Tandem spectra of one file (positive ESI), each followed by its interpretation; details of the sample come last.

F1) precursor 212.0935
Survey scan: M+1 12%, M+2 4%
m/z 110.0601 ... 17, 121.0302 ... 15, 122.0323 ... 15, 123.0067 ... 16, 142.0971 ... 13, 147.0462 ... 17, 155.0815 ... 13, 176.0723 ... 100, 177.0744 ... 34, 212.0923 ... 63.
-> Neutral losses: 2 H2O to 176.0723, C3H9NO2 to 121.0302. Elutes at 9.0 min. Energy setting: 14.5.

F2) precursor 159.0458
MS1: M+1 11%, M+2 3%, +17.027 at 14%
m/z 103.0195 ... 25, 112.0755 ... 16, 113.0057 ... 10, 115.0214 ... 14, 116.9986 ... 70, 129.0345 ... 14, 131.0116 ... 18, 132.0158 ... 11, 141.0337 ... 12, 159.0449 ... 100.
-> Neutral losses: CH2O to 129.0345, C3H6 to 116.9986. Elutes at 9.0 min. Energy setting: 10.

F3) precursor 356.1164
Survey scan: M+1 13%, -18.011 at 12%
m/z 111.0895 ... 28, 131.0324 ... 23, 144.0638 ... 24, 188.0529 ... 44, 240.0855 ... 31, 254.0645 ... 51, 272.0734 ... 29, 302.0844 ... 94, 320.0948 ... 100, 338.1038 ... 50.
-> Best ion formula, uncertain: C12H22NO11+. Elutes at 9.0 min. Energy setting: 26.
Assigned peaks: 131.0324 = C5H7O4+; 144.0638 = C6H10NO3+; 188.0529 = C7H10NO5+; 272.0734 = C11H14NO7+; 302.0844 = C12H16NO8+; 320.0948 = C12H18NO9+; 338.1038 = C12H20NO10+

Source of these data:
Organism or sample type: Homo sapiens
Mass spectrometer: Agilent 6550 QTOF
Material: follicular fluid
Clinical group: unexplained infertility
Method: HILIC positive mode
Sample metadata: sample source: Follicular fluid; fertility status: UI
Project: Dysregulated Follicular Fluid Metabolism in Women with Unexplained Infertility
